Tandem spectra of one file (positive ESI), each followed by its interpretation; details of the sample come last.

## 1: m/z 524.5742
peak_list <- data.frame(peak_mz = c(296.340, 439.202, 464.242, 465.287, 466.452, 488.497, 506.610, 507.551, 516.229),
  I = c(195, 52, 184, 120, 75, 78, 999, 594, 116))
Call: Reads as inorganic or metal-containing ion. This scan alone may not settle the call. Eluted at 88.8 min.

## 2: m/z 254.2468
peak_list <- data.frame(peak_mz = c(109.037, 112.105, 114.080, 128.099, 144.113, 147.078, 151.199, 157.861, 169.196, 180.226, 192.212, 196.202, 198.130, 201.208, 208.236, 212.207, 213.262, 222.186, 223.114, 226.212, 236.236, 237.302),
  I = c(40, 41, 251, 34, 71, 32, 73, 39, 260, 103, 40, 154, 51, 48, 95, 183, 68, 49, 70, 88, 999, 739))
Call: Best ion formula, uncertain: C16H32NO+. Eluted at 88.8 min.

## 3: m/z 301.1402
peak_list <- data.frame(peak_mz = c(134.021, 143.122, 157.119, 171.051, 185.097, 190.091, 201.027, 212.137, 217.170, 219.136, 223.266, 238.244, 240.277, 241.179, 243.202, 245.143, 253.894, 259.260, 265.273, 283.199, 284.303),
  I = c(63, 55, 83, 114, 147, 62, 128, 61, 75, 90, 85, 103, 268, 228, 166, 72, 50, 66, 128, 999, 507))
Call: Ion formula C16H22NaO4+; adduct and structure open. This ion alone may not settle the call. Eluted at 84.4 min.

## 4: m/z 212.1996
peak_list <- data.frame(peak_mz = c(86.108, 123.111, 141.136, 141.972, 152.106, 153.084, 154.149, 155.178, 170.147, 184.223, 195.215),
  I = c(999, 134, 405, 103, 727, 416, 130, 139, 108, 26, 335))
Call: Best ion formula, uncertain: C13H26NO+. This scan alone may not settle the call. Some main peaks are unassigned, so the spectrum may be mixed. Eluted at 85.2 min.

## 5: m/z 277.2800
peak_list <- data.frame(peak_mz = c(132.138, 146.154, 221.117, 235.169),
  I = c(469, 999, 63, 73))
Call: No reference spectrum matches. No confident formula. Eluted at 87.0 min.

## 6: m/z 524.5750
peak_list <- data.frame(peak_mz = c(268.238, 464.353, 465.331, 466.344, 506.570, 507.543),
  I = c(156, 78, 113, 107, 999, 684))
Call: Best ion formula, uncertain: C35H74NO+. Eluted at 81.4 min.

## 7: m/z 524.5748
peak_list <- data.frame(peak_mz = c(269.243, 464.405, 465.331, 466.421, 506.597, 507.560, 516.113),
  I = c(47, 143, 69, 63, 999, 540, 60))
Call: Best ion formula, uncertain: C35H74NO+. This scan alone may not settle the call. Eluted at 87.7 min.

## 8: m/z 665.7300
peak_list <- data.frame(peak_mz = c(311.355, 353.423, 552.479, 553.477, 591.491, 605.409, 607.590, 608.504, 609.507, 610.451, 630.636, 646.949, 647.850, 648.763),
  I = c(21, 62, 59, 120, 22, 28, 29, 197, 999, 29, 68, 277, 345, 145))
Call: Reads as inorganic or metal-containing ion. This scan alone may not settle the call. Eluted at 87.2 min.

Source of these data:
Species: Homo sapiens
MS platform: LTQ Orbitrap Velos
Method: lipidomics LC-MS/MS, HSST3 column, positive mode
Treatment: icMERS-CoV infection
Material: primary lung fibroblasts
Time: 12 h
Project: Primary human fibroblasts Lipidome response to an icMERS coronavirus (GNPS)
